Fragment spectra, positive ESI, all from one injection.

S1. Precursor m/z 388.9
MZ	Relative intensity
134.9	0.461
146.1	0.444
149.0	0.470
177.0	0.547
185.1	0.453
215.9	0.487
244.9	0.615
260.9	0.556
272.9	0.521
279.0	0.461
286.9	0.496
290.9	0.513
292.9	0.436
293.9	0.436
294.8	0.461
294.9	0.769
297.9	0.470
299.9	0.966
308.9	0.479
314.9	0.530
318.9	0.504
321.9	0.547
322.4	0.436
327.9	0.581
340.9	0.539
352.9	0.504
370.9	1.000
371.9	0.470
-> Reads as inorganic or metal-containing ion. Eluted at 4.9 min.

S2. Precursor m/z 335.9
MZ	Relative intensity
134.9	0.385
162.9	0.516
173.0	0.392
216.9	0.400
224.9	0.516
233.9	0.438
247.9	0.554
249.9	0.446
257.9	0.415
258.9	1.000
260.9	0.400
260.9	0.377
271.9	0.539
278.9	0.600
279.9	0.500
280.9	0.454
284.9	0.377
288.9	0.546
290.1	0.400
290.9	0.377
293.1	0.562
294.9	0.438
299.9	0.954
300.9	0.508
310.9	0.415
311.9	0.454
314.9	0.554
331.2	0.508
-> Reads as inorganic or metal-containing ion. Eluted at 4.9 min.

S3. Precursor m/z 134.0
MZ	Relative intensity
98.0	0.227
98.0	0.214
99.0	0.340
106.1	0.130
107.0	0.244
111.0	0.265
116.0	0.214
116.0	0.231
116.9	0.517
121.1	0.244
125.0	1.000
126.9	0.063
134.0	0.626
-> Reads as inorganic or metal-containing ion. Eluted at 5.0 min.

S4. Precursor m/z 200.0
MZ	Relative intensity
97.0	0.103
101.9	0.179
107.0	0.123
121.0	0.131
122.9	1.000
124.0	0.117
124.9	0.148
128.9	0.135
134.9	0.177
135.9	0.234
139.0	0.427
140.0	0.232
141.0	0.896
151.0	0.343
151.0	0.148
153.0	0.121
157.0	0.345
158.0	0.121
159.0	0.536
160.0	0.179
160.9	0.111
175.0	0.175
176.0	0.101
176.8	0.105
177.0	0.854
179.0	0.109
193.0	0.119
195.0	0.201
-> Reads as inorganic or metal-containing ion. Eluted at 5.0 min.

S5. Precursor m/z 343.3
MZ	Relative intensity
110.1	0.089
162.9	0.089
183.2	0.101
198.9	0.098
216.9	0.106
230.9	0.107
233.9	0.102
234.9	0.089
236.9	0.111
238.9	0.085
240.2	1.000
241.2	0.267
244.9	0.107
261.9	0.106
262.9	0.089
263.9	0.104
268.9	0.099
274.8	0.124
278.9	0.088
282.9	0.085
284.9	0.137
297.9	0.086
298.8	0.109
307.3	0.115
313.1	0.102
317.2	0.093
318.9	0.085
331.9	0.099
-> Tentative composition C19H39N2O3+. Eluted at 5.1 min.

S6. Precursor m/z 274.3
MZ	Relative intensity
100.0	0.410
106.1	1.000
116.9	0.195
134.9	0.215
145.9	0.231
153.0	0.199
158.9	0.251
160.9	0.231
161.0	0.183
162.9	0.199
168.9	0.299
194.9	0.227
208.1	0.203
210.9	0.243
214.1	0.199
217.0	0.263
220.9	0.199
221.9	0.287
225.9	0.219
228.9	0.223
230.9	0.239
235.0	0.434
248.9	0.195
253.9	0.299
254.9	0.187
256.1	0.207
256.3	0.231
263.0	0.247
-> Tentative composition C16H36NO2+. Eluted at 5.1 min.

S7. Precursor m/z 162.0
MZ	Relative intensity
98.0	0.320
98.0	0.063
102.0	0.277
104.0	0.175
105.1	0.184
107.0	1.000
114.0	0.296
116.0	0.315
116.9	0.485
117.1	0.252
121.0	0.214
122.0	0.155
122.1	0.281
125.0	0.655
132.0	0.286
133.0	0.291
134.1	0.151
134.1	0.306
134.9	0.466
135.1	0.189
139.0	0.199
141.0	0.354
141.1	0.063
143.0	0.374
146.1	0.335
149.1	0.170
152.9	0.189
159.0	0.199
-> Reads as inorganic or metal-containing ion. This scan alone may not settle the call. Eluted at 5.1 min.

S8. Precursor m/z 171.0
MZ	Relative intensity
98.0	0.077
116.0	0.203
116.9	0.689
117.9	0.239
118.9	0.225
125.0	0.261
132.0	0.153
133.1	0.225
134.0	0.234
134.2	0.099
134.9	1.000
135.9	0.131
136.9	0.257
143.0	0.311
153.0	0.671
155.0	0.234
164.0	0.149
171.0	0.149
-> Reads as inorganic or metal-containing ion. Eluted at 5.1 min.

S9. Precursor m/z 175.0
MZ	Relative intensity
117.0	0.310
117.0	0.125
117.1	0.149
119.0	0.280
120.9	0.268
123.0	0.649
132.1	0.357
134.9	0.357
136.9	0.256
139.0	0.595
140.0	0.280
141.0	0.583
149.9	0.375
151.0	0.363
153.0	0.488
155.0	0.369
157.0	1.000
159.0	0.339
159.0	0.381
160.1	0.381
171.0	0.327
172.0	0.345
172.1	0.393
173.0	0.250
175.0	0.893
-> Reads as inorganic or metal-containing ion. Eluted at 5.1 min.

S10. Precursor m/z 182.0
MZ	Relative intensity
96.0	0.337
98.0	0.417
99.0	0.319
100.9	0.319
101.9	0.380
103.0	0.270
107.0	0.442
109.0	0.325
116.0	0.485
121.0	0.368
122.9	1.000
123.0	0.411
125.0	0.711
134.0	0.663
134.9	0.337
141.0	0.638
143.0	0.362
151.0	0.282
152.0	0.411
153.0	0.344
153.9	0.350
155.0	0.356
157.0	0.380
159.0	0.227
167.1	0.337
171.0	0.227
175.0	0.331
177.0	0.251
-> Reads as inorganic or metal-containing ion. Eluted at 5.1 min.

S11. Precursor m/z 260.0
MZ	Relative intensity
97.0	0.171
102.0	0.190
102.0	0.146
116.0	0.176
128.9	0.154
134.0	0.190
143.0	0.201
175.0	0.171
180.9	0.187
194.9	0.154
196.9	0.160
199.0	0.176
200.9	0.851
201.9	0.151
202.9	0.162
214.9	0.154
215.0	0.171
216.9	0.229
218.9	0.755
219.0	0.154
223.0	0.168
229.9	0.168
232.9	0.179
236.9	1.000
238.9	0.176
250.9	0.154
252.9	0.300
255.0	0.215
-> Reads as inorganic or metal-containing ion. Eluted at 5.2 min.

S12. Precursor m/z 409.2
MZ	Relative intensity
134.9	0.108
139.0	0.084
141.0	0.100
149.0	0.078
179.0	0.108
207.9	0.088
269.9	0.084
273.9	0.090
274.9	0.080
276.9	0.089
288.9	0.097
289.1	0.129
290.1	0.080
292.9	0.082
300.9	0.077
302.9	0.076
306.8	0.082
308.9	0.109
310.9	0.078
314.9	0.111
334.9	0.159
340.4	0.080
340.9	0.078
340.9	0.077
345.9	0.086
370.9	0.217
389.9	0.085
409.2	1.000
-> Tentative composition C22H26NaO6+. Another ion of the same compound would help confirm this. Eluted at 5.2 min.

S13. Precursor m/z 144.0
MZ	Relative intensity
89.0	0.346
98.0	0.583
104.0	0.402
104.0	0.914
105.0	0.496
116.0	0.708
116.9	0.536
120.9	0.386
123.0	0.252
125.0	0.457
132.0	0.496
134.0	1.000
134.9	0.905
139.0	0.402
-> Reads as inorganic or metal-containing ion. Eluted at 5.3 min.

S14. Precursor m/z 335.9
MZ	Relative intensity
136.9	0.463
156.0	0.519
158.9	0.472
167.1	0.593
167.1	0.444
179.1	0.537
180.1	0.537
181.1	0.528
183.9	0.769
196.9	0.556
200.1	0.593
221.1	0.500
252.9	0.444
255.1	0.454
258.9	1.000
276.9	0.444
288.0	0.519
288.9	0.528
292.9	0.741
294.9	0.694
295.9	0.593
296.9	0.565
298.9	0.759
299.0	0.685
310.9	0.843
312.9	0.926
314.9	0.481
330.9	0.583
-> Reads as inorganic or metal-containing ion. Eluted at 5.4 min.

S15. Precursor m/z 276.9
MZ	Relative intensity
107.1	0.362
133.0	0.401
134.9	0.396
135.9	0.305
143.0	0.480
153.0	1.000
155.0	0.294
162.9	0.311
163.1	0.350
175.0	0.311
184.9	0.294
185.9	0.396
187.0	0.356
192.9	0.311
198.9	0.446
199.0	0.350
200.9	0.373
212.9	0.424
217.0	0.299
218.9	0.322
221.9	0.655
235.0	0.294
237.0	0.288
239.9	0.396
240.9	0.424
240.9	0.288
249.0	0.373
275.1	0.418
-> Reads as inorganic or metal-containing ion. Eluted at 5.4 min.

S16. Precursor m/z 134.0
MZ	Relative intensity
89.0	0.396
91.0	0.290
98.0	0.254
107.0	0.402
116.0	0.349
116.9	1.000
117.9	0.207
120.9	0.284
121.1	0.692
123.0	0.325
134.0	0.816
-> Reads as inorganic or metal-containing ion. Eluted at 5.5 min.

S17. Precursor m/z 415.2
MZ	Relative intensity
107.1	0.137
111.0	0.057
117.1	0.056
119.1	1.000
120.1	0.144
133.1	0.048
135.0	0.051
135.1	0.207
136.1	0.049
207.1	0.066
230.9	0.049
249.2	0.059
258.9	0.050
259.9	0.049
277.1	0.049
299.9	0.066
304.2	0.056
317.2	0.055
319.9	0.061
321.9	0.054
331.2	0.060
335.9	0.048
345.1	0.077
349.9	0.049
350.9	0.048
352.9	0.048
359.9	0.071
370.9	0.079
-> Tentative composition C24H31O6+. Eluted at 5.5 min.

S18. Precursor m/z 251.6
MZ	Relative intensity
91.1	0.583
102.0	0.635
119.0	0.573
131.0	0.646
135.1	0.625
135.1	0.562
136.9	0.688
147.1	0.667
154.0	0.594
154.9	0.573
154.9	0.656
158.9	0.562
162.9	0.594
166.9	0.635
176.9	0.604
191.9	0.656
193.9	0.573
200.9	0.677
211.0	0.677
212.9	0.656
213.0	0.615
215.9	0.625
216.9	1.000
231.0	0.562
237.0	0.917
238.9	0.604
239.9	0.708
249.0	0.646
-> Reads as inorganic or metal-containing ion. Eluted at 5.5 min.

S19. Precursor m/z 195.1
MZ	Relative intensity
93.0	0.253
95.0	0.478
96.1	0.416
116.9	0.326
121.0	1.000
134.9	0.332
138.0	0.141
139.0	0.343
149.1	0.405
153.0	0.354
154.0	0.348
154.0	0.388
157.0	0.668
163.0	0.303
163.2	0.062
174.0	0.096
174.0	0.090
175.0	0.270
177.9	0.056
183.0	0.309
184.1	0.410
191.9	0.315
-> Tentative composition C11H15O3+. This scan alone may not settle the call. Eluted at 5.6 min.

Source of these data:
Source: Homo sapiens
Instrument: maXis
Sample: material: sputum; method: Bruker maXis qTOF, positive mode, LC-MS/MS; extract: ethyl acetate then methanol; clinical group: cystic fibrosis
Study: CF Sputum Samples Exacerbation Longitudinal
